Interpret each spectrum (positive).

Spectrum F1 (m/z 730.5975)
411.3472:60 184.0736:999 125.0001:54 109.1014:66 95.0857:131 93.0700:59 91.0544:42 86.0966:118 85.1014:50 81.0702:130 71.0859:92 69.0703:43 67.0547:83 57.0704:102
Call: By mass alone: 109.1014 C8H13+, 95.0857 C7H11+, 93.0700 C7H9+, 86.0966 C5H12N+, 81.0702 C6H9+, 71.0859 C5H11+, 67.0547 C5H7+, 57.0704 C4H9+. Formula: undetermined. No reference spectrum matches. RT = 410 s

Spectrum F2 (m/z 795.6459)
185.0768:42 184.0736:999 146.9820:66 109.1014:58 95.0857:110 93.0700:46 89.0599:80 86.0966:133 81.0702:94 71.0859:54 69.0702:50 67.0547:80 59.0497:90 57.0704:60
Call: By mass alone: 109.1014 C8H13+, 95.0857 C7H11+, 89.0599 C4H9O2+, 86.0966 C5H12N+, 81.0702 C6H9+, 71.0859 C5H11+, 67.0547 C5H7+, 59.0497 C3H7O+, 57.0704 C4H9+. Formula: undetermined. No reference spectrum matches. RT = 410 s

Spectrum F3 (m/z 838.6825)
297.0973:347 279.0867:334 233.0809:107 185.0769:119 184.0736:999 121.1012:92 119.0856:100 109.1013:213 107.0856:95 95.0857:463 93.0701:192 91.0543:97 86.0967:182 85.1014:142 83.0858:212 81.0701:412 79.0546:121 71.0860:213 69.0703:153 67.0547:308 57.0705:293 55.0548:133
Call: By mass alone: 121.1012 C9H13+, 119.0856 C9H11+, 109.1013 C8H13+, 107.0856 C8H11+, 95.0857 C7H11+, 93.0701 C7H9+, 91.0543 C7H7+, 86.0967 C5H12N+, 85.1014 C6H13+, 83.0858 C6H11+, 81.0701 C6H9+, 79.0546 C6H7+, 71.0860 C5H11+, 69.0703 C5H9+, 67.0547 C5H7+, 57.0705 C4H9+, 55.0548 C4H7+. Formula: undetermined. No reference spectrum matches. RT = 417 s

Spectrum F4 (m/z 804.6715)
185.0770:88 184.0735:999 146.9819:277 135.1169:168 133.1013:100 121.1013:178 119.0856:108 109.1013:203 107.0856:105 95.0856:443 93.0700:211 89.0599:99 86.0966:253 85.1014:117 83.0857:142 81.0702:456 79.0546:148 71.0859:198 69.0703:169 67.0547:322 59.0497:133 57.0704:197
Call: By mass alone: 135.1169 C10H15+, 133.1013 C10H13+, 121.1013 C9H13+, 119.0856 C9H11+, 109.1013 C8H13+, 107.0856 C8H11+, 95.0856 C7H11+, 93.0700 C7H9+, 89.0599 C4H9O2+, 86.0966 C5H12N+, 85.1014 C6H13+, 83.0857 C6H11+, 81.0702 C6H9+, 79.0546 C6H7+, 71.0859 C5H11+, 69.0703 C5H9+, 67.0547 C5H7+, 59.0497 C3H7O+, 57.0704 C4H9+. Formula: undetermined. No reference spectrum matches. RT = 422 s

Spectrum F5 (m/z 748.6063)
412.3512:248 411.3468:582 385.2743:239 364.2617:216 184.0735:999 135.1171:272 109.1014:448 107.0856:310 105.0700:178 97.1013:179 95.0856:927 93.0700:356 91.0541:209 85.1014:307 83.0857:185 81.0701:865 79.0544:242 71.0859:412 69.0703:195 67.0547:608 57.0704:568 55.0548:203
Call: By mass alone: 135.1171 C10H15+, 109.1014 C8H13+, 107.0856 C8H11+, 105.0700 C8H9+, 97.1013 C7H13+, 95.0856 C7H11+, 93.0700 C7H9+, 91.0541 C7H7+, 85.1014 C6H13+, 83.0857 C6H11+, 81.0701 C6H9+, 79.0544 C6H7+, 71.0859 C5H11+, 69.0703 C5H9+, 67.0547 C5H7+, 57.0704 C4H9+, 55.0548 C4H7+. Commonly read as 91.0541 (benzyl or tropylium), though other structures fit. Formula: undetermined. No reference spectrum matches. RT = 424 s

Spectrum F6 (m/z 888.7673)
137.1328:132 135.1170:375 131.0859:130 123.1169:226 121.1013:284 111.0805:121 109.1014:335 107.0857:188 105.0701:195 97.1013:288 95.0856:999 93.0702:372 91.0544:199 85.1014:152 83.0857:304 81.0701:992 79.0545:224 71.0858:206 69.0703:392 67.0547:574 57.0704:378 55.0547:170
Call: Ion C55H102NO7+, likely [M+NH4]+ of C55H98O7; structure open. (p = 0.83). RT = 428 s.
Peak assignments: m/z 137.1328 C10H17+; m/z 135.1170 C10H15+; m/z 131.0859 C10H11+; m/z 123.1169 C9H15+; m/z 121.1013 C9H13+; m/z 111.0805 C7H11O+; m/z 109.1014 C8H13+; m/z 107.0857 C8H11+; m/z 105.0701 C8H9+; m/z 97.1013 C7H13+; m/z 95.0856 C7H11+; m/z 93.0702 C7H9+; m/z 91.0544 C7H7+; m/z 85.1014 C6H13+; m/z 83.0857 C6H11+; m/z 81.0701 C6H9+; m/z 79.0545 C6H7+; m/z 71.0858 C5H11+; m/z 69.0703 C5H9+; m/z 67.0547 C5H7+; m/z 57.0704 C4H9+; m/z 55.0547 C4H7+

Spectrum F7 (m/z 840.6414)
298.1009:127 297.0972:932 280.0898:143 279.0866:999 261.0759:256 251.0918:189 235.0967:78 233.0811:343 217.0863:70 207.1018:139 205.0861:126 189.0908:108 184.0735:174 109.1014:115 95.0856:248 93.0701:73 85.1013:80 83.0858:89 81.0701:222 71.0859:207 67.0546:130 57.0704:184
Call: By mass alone: 109.1014 C8H13+, 95.0856 C7H11+, 93.0701 C7H9+, 85.1013 C6H13+, 83.0858 C6H11+, 81.0701 C6H9+, 71.0859 C5H11+, 67.0546 C5H7+, 57.0704 C4H9+. Formula: undetermined. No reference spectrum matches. RT = 430 s

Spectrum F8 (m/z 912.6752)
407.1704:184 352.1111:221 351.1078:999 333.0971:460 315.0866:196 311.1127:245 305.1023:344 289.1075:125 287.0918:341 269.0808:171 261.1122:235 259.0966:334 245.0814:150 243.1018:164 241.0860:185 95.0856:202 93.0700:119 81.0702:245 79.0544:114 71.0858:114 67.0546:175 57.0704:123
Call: By mass alone: 95.0856 C7H11+, 93.0700 C7H9+, 81.0702 C6H9+, 79.0544 C6H7+, 71.0858 C5H11+, 67.0546 C5H7+, 57.0704 C4H9+. Formula: undetermined. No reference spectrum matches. RT = 432 s

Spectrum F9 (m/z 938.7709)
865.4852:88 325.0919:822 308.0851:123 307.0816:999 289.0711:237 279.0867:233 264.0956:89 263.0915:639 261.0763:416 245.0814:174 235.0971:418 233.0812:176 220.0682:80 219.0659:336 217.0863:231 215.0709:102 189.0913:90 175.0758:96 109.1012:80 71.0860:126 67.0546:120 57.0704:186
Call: By mass alone: 109.1012 C8H13+, 71.0860 C5H11+, 67.0546 C5H7+, 57.0704 C4H9+. Formula: undetermined. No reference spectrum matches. RT = 437 s

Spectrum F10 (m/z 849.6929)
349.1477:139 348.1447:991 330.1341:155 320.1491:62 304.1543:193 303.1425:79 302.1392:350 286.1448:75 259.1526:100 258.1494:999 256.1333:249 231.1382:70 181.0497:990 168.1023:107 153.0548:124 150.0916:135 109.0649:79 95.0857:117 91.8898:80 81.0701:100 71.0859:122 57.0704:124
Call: Ion formula probably C53H94NaO6+. Another ion of the same compound would help confirm this. Much of the strong signal is not assigned to this ion. RT = 445 s

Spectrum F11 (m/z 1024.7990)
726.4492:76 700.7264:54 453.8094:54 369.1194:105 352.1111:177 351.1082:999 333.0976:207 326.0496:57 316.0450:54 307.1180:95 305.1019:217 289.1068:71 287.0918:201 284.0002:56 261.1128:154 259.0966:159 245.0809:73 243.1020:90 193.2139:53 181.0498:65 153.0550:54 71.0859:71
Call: By mass alone: 153.0550 C8H9O3+, 71.0859 C5H11+. Formula: undetermined. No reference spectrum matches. RT = 445 s

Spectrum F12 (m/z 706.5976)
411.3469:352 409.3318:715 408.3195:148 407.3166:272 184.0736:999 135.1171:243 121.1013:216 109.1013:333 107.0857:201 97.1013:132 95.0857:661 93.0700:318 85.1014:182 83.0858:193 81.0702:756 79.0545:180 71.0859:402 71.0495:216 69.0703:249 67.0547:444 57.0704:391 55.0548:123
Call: By mass alone: 135.1171 C10H15+, 121.1013 C9H13+, 109.1013 C8H13+, 107.0857 C8H11+, 97.1013 C7H13+, 95.0857 C7H11+, 93.0700 C7H9+, 85.1014 C6H13+, 83.0858 C6H11+, 81.0702 C6H9+, 79.0545 C6H7+, 71.0859 C5H11+, 71.0495 C4H7O+, 69.0703 C5H9+, 67.0547 C5H7+, 57.0704 C4H9+, 55.0548 C4H7+. Formula: undetermined. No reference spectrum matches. RT = 447 s

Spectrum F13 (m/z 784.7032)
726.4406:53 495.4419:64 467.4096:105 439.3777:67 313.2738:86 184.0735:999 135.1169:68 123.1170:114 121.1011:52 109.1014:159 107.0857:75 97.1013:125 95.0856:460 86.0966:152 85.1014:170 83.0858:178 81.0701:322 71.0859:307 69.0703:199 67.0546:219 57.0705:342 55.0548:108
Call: By mass alone: 135.1169 C10H15+, 123.1170 C9H15+, 121.1011 C9H13+, 109.1014 C8H13+, 107.0857 C8H11+, 97.1013 C7H13+, 95.0856 C7H11+, 86.0966 C5H12N+, 85.1014 C6H13+, 83.0858 C6H11+, 81.0701 C6H9+, 71.0859 C5H11+, 69.0703 C5H9+, 67.0546 C5H7+, 57.0705 C4H9+, 55.0548 C4H7+. Formula: undetermined. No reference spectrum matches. RT = 457 s

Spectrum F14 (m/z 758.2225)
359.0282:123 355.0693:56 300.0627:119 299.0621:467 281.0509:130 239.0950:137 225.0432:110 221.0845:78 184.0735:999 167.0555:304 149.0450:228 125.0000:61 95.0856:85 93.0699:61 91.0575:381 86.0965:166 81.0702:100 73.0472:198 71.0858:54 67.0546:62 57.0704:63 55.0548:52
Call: By mass alone: 95.0856 C7H11+, 93.0699 C7H9+, 86.0965 C5H12N+, 81.0702 C6H9+, 71.0858 C5H11+, 67.0546 C5H7+, 57.0704 C4H9+, 55.0548 C4H7+. Formula: undetermined. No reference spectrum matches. RT = 475 s

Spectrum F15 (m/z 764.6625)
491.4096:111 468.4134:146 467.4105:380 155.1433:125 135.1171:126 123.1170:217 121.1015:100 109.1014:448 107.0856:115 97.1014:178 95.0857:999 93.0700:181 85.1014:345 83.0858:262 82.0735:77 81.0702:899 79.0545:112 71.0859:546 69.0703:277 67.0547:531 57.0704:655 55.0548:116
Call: By mass alone: 155.1433 C10H19O+, 135.1171 C10H15+, 123.1170 C9H15+, 121.1015 C9H13+, 109.1014 C8H13+, 107.0856 C8H11+, 97.1014 C7H13+, 95.0857 C7H11+, 93.0700 C7H9+, 85.1014 C6H13+, 83.0858 C6H11+, 81.0702 C6H9+, 79.0545 C6H7+, 71.0859 C5H11+, 69.0703 C5H9+, 67.0547 C5H7+, 57.0704 C4H9+, 55.0548 C4H7+. Formula: undetermined. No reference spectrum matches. RT = 482 s

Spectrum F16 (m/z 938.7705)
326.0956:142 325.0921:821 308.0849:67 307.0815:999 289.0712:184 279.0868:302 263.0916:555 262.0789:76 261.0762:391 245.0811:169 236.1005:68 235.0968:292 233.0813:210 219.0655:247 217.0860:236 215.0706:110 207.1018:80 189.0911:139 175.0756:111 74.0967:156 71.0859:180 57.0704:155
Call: By mass alone: 74.0967 C4H12N+, 71.0859 C5H11+, 57.0704 C4H9+. Formula: undetermined. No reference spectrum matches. RT = 486 s

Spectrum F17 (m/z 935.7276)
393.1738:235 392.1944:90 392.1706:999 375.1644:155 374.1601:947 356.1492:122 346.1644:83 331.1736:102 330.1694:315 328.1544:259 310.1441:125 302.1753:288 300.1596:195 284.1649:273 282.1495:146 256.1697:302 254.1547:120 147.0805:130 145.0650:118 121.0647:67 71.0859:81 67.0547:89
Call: By mass alone: 71.0859 C5H11+, 67.0547 C5H7+. Formula: undetermined. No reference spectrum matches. RT = 487 s

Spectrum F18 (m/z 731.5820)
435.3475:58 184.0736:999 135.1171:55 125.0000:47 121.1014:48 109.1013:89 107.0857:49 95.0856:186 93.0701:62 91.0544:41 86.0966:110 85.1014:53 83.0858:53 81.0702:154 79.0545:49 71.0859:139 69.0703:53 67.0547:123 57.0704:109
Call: By mass alone: 135.1171 C10H15+, 109.1013 C8H13+, 95.0856 C7H11+, 93.0701 C7H9+, 86.0966 C5H12N+, 85.1014 C6H13+, 83.0858 C6H11+, 81.0702 C6H9+, 71.0859 C5H11+, 69.0703 C5H9+, 67.0547 C5H7+, 57.0704 C4H9+. Formula: undetermined. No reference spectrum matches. RT = 487 s

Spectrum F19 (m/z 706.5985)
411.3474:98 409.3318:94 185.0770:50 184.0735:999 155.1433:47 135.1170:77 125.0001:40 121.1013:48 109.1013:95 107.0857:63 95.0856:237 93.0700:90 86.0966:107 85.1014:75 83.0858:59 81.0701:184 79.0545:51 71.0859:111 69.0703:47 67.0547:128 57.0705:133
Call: By mass alone: 135.1170 C10H15+, 109.1013 C8H13+, 107.0857 C8H11+, 95.0856 C7H11+, 93.0700 C7H9+, 86.0966 C5H12N+, 85.1014 C6H13+, 83.0858 C6H11+, 81.0701 C6H9+, 79.0545 C6H7+, 71.0859 C5H11+, 67.0547 C5H7+, 57.0705 C4H9+. Formula: undetermined. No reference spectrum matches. RT = 489 s

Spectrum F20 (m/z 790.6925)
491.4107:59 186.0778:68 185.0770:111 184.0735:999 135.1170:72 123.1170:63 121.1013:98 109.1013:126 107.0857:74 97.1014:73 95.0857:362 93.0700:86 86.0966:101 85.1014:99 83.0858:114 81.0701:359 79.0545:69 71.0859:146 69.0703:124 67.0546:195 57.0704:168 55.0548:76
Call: By mass alone: 135.1170 C10H15+, 123.1170 C9H15+, 121.1013 C9H13+, 109.1013 C8H13+, 107.0857 C8H11+, 97.1014 C7H13+, 95.0857 C7H11+, 93.0700 C7H9+, 86.0966 C5H12N+, 85.1014 C6H13+, 83.0858 C6H11+, 81.0701 C6H9+, 79.0545 C6H7+, 71.0859 C5H11+, 69.0703 C5H9+, 67.0546 C5H7+, 57.0704 C4H9+, 55.0548 C4H7+. Formula: undetermined. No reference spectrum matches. RT = 493 s

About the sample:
Instrument: Q Exactive
Study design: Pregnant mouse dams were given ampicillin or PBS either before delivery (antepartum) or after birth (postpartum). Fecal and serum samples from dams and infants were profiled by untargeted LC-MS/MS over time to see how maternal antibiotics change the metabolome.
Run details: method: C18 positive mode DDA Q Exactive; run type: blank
Project: Maternal Infant Mouse Antibiotics
Tags: antibiotics, milk
